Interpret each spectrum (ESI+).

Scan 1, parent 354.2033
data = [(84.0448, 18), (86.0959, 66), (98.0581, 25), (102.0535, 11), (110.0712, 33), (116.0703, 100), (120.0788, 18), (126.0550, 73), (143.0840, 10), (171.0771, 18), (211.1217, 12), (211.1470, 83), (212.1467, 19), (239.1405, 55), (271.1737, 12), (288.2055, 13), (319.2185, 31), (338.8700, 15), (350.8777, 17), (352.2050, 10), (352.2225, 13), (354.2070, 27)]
Best ion formula, uncertain: C17H28N3O5+. Confidence 0.51. Observed at 2.9 min.
Annotated peaks: 84.0448 C4H6NO+; 86.0959 C5H12N+; 110.0712 C5H8N3+; 116.0703 C5H10NO2+; 126.0550 C6H8NO2+; 171.0771 C7H11N2O3+; 211.1470 C16H19+; 239.1405 C12H19N2O3+

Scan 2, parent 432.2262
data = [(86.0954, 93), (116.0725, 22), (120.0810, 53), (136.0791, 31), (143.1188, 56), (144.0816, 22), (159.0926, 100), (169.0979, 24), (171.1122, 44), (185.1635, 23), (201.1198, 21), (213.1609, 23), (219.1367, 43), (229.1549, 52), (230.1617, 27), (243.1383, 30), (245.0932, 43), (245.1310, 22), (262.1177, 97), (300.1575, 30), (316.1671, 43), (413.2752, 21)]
Low-mass fragments fit 144.0816 C10H10N+, 120.0810 C8H10N+, 86.0954 C5H12N+. No formula scored well. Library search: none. Observed at 2.9 min.

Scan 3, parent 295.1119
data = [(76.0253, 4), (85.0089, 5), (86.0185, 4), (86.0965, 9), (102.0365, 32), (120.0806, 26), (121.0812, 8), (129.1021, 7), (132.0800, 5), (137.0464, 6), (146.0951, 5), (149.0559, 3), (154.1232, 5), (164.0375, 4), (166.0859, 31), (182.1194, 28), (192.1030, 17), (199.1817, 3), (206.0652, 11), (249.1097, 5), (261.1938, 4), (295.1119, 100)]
Ion C14H19N2O3S+, likely [M+H]+ of C14H18N2O3S; structure open. Class: Carboxylic acids and derivatives. Confidence 0.85. Observed at 3.0 min.
Ranked candidates for C14H18N2O3S [M+H]+: CC1NC(C(=O)NC(Cc2ccccc2)C(=O)O)CS1: 0.47; not listed: 0.53
Annotated peaks: 86.0965 C5H12N+; 102.0365 C4H8NS+; 120.0806 C8H10N+; 129.1021 C6H13N2O+; 132.0800 C9H10N+; 154.1232 C9H16NO+; 164.0375 C5H10NO3S+; 166.0859 C9H12NO2+; 182.1194 C10H16NO2+; 192.1030 C11H14NO2+; 206.0652 C11H12NOS+ (loss of C3H7NO2); 295.1119 precursor

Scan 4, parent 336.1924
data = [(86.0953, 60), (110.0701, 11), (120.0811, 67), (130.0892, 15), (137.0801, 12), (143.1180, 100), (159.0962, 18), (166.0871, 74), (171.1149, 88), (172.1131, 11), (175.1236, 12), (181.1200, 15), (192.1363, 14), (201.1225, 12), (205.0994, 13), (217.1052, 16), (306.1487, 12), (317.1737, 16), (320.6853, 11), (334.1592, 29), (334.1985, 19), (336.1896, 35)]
Ion C17H26N3O4+, likely [M+H]+ of C17H25N3O4; structure open. Confidence 0.79. Observed at 3.0 min.
Ranked candidates for C17H25N3O4 [M+H]+: Gly-Leu-Phe, CC(C)CC(NC(=O)CN)C(=O)NC(Cc1ccccc1)C(=O)O: 0.31; Leu-Gly-Phe, CC(C)CC(N)C(=O)NCC(=O)NC(Cc1ccccc1)C(=O)O: 0.12; Gly-Ile-Phe, CCC(C)C(NC(=O)CN)C(=O)NC(Cc1ccccc1)C(=O)O: 0.06; Ile-Gly-Phe, CCC(C)C(N)C(=O)NCC(=O)NC(Cc1ccccc1)C(=O)O: 0.03; not listed: 0.48
Annotated peaks: 86.0953 C5H12N+; 120.0811 C8H10N+; 143.1180 C7H15N2O+; 166.0871 C9H12NO2+; 172.1131 C12H14N+; 175.1236 C11H15N2+; 181.1200 C6H17N2O4+; 201.1225 C9H17N2O3+; 205.0994 C11H13N2O2+; 336.1896 precursor

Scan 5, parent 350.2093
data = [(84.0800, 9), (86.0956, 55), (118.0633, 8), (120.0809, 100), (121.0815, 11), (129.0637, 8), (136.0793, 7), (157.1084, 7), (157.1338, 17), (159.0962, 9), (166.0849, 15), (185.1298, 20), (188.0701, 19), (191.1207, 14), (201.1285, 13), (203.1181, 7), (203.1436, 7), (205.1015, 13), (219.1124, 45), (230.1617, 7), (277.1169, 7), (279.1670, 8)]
Ion C18H28N3O4+, likely [M+H]+ of C18H27N3O4; structure open. Confidence 0.82. Observed at 3.0 min.
Ranked candidates for C18H27N3O4 [M+H]+: Leu-Ala-Phe, CC(C)CC(N)C(=O)NC(C)C(=O)NC(Cc1ccccc1)C(=O)O: 0.16; Ala-Leu-Phe, CC(C)CC(NC(=O)C(C)N)C(=O)NC(Cc1ccccc1)C(=O)O: 0.12; Ala-Phe-Leu, CC(C)CC(NC(=O)C(Cc1ccccc1)NC(=O)C(C)N)C(=O)O: 0.05; Ala-Phe-Ile, CCC(C)C(NC(=O)C(Cc1ccccc1)NC(=O)C(C)N)C(=O)O: 0.04; Ile-Ala-Phe, CCC(C)C(N)C(=O)NC(C)C(=O)NC(Cc1ccccc1)C(=O)O: 0.03; not listed: 0.60
Annotated peaks: 84.0800 C5H10N+; 86.0956 C5H12N+; 120.0809 C8H10N+; 157.1338 C8H17N2O+; 185.1298 C9H17N2O2+; 188.0701 C11H10NO2+; 201.1285 C14H17O+; 203.1181 C12H15N2O+; 203.1436 C14H19O+; 205.1015 C16H13+; 219.1124 C12H15N2O2+; 277.1169 C14H17N2O4+ (loss of C4H11N)

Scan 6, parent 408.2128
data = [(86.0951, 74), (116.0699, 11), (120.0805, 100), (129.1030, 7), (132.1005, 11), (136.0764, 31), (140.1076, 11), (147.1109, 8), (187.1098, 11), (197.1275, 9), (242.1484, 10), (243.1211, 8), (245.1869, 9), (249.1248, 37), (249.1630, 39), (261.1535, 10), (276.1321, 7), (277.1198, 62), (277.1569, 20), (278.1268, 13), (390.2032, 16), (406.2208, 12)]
Neutral losses: H2O to 390.2032. Low-mass fragments fit 116.0699 C5H10NO2+. No formula scored well. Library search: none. Observed at 3.0 min.

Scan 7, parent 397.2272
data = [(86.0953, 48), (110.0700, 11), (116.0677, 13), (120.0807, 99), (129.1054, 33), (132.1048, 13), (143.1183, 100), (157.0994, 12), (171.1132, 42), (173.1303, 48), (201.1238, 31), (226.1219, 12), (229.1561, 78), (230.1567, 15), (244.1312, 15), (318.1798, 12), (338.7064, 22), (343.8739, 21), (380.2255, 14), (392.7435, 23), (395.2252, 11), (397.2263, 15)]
Low-mass fragments fit 86.0953 C5H12N+. No formula scored well. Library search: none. Observed at 3.0 min.

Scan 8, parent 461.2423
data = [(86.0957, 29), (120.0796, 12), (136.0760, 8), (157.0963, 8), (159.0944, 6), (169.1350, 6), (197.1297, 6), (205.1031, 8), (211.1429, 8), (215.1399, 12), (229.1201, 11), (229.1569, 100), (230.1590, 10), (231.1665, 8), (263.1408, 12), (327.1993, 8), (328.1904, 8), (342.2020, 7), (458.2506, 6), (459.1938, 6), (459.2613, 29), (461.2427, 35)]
Ion C20H37N4O6S+, likely [M+H]+ of C20H36N4O6S; structure open. Class: Carboxylic acids and derivatives. Confidence 0.89. Observed at 3.0 min.
Ranked candidates for C20H36N4O6S [M+H]+: CCC(C)C(NC(=O)C1CCCN1C(=O)C(CCSC)NC(=O)C(N)C(C)O)C(=O)O (in silico): 0.08; CSCCC(NC(=O)C(N)C(C)O)C(=O)N1CCCC1C(=O)NC(CC(C)C)C(=O)O (in silico): 0.03; not listed: 0.89
Annotated peaks: 86.0957 C5H12N+; 136.0760 C8H10NO+; 157.0963 C7H13N2O2+; 159.0944 C7H15N2S+; 169.1350 C9H17N2O+; 197.1297 C10H17N2O2+; 205.1031 C16H13+; 211.1429 C11H19N2O2+; 215.1399 C10H19N2O3+; 229.1201 C10H17N2O4+; 229.1569 C11H21N2O3+; 327.1993 C18H31O3S+; 342.2020 C16H28N3O5+; 461.2427 precursor

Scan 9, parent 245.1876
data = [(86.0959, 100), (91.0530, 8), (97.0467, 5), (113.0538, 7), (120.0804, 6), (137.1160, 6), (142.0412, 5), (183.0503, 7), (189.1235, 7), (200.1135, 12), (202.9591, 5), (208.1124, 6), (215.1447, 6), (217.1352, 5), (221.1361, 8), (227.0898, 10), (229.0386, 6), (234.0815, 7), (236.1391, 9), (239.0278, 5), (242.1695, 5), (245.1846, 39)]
Ion C12H25N2O3+, likely [M+H]+ of C12H24N2O3; structure open. Class: Carboxylic acids and derivatives. A better scan would help confirm this. Confidence 0.86. Observed at 3.0 min.
Ranked candidates for C12H24N2O3 [M+H]+: Leucylleucine, CC(C)CC(N)C(=O)NC(CC(C)C)C(=O)O: 0.22; H-Leu-Ile-OH, CCC(C)C(NC(=O)C(N)CC(C)C)C(=O)O: 0.08; H-Ile-Leu-OH, CCC(C)C(N)C(=O)NC(CC(C)C)C(=O)O: 0.05; not listed: 0.65
Annotated peaks: 86.0959 C5H12N+; 120.0804 C8H10N+; 189.1235 C8H17N2O3+ (loss of C4H8); 245.1846 precursor

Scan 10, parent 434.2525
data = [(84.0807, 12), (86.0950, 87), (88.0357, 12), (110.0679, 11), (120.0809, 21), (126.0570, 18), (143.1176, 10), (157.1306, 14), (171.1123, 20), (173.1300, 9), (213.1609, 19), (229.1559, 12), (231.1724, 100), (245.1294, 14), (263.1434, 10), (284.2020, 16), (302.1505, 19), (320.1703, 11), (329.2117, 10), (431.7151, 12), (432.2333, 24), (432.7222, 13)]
Neutral losses: C8H13NO5 to 231.1724. Low-mass fragments fit 84.0807 C5H10N+. No formula scored well. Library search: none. Observed at 3.0 min.

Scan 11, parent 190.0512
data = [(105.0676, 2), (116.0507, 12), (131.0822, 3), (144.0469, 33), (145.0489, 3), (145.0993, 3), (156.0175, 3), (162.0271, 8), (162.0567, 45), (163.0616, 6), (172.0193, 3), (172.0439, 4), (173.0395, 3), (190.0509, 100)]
Ion C10H8NO3+, likely [M+H]+ of C10H7NO3; structure open. A better scan would help confirm this. Confidence 0.92. Observed at 3.0 min.
Ranked candidates for C10H7NO3 [M+H]+: Kynurenic acid, O=C(O)c1cc(=O)c2ccccc2[nH]1: 0.28; 8-hydroxy-2-quinolinecarboxylic acid, O=C(O)c1ccc2cccc(O)c2n1: 0.08; not listed: 0.64
Annotated peaks: 116.0507 C8H6N+ (loss of C2H2O3); 162.0567 C9H8NO2+ (loss of CO); 190.0509 precursor

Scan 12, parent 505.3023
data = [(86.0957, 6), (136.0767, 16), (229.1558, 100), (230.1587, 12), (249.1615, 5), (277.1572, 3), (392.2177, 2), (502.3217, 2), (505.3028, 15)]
Tentatively CCC(C)C(NC(=O)C1CCCN1C(=O)C(NC(=O)C(N)Cc1ccc(O)cc1)C(C)CC)C(=O)O or a related isomer (C26H40N4O6, [M+H]+). Class: Polypeptides. Confidence 0.53. Observed at 3.1 min.
Ranked candidates for C26H40N4O6 [M+H]+: CCC(C)C(NC(=O)C1CCCN1C(=O)C(NC(=O)C(N)Cc1ccc(O)cc1)C(C)CC)C(=O)O: 0.38; CCC(C)C(NC(=O)C1CCCN1C(=O)C(CC(C)C)NC(=O)C(N)Cc1ccc(O)cc1)C(=O)O (in silico): 0.03; CCC(C)C(NC(=O)C(N)Cc1ccc(O)cc1)C(=O)N1CCCC1C(=O)NC(CC(C)C)C(=O)O (in silico): 0.03; not listed: 0.56
Annotated peaks: 86.0957 C5H12N+; 136.0767 C8H10NO+; 229.1558 C11H21N2O3+; 249.1615 C14H21N2O2+; 505.3028 precursor

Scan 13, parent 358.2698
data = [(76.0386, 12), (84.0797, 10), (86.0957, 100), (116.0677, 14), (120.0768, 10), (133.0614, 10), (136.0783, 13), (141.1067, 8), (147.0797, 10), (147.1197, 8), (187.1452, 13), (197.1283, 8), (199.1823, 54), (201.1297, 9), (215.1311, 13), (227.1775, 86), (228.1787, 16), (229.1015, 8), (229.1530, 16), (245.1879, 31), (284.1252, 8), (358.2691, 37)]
Best ion formula, uncertain: C18H36N3O4+. Confidence 0.83. Observed at 3.1 min.
Ranked candidates for C18H35N3O4 [M+H]+: Leu-leu-leu, CC(C)CC(N)C(=O)NC(CC(C)C)C(=O)NC(CC(C)C)C(=O)O: 0.14; Ile-Ile-Ile, CCC(C)C(N)C(=O)NC(C(=O)NC(C(=O)O)C(C)CC)C(C)CC: 0.09; Leu-Ile-Ile, CCC(C)C(NC(=O)C(NC(=O)C(N)CC(C)C)C(C)CC)C(=O)O: 0.05; Ile-Leu-Leu, CCC(C)C(N)C(=O)NC(CC(C)C)C(=O)NC(CC(C)C)C(=O)O: 0.05; Leu-Leu-Ile, CCC(C)C(NC(=O)C(CC(C)C)NC(=O)C(N)CC(C)C)C(=O)O: 0.04; not listed: 0.63
Annotated peaks: 76.0386 C2H6NO2+; 84.0797 C5H10N+; 86.0957 C5H12N+; 120.0768 C3H10N3O2+; 133.0614 C4H9N2O3+; 187.1452 C9H19N2O2+; 197.1283 C10H17N2O2+; 199.1823 C11H23N2O+; 227.1775 C12H23N2O2+; 245.1879 C12H25N2O3+; 358.2691 precursor

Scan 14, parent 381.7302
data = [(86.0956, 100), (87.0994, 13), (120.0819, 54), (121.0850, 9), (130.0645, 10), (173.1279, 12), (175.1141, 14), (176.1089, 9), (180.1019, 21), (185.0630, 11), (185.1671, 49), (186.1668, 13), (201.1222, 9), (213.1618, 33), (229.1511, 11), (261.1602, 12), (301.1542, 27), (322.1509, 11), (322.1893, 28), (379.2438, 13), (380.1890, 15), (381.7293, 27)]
Low-mass fragments fit 120.0819 C8H10N+, 86.0956 C5H12N+. No formula scored well. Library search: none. Observed at 3.1 min.

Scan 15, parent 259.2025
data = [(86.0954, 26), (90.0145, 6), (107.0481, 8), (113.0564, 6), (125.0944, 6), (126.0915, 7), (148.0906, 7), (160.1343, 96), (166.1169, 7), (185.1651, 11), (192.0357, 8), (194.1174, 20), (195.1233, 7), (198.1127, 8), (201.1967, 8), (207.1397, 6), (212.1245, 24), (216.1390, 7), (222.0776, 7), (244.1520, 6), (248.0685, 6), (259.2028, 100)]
Ion C13H27N2O3+, likely [M+H]+ of C13H26N2O3; structure open. Class: Carboxylic acids and derivatives. A better scan would help confirm this. Confidence 0.85. Observed at 3.1 min.
Annotated peaks: 86.0954 C5H12N+; 107.0481 C7H7O+; 126.0915 C7H12NO+; 160.1343 C8H18NO2+ (loss of C5H9NO); 185.1651 C10H21N2O+ (loss of C3H6O2); 201.1967 C11H25N2O+ (loss of C2H2O2); 259.2028 precursor

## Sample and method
Organism or sample type: Mus musculus
Instrument: maXis
Preparation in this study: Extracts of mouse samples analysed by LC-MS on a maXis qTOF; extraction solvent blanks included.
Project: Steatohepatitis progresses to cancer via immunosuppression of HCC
